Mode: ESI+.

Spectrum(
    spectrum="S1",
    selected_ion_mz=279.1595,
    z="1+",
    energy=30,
    ions=[(149.0235,100,"C8H5O3+")]
)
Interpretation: Tentatively Dibutyl phthalate, CCCCOC(=O)c1ccccc1C(=O)OCCCC or a related isomer (C16H22O4, [M+H]+). Likely class: Benzene and substituted derivatives. RT = 587 s.
Possible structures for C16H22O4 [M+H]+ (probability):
Dibutyl phthalate, CCCCOC(=O)c1ccccc1C(=O)OCCCC (48%)
Diisobutyl phthalate, CC(C)COC(=O)c1ccccc1C(=O)OCC(C)C (8%)
Octyl hydrogen phthalate, CCCCCCCCOC(=O)c1ccccc1C(=O)O (5%)
MEHP, CCCCC(CC)COC(=O)c1ccccc1C(=O)O (4%)
none of these (35%)

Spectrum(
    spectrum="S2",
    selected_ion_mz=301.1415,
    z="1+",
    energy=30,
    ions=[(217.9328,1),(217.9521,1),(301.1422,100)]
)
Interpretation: Tentative composition C16H22NaO4+. This scan alone may not settle the call. RT = 586 s

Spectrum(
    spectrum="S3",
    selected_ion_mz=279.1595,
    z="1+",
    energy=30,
    ions=[(149.0235,100,"C8H5O3+")]
)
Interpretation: Tentatively Dibutyl phthalate, CCCCOC(=O)c1ccccc1C(=O)OCCCC or a related isomer (C16H22O4, [M+H]+). RT = 584 s.
Possible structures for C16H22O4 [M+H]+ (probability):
Dibutyl phthalate, CCCCOC(=O)c1ccccc1C(=O)OCCCC (48%)
Diisobutyl phthalate, CC(C)COC(=O)c1ccccc1C(=O)OCC(C)C (7%)
Octyl hydrogen phthalate, CCCCCCCCOC(=O)c1ccccc1C(=O)O (5%)
MEHP, CCCCC(CC)COC(=O)c1ccccc1C(=O)O (4%)
none of these (36%)

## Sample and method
Organism or sample type: Arabidopsis thaliana
MS platform: Thermo Q Exactive HF hybrid Orbitrap
Material: plant tissue
Method: lipidomics, CSH C18, positive mode
Study: Arabidopsis Nit1 knockout metabolomics
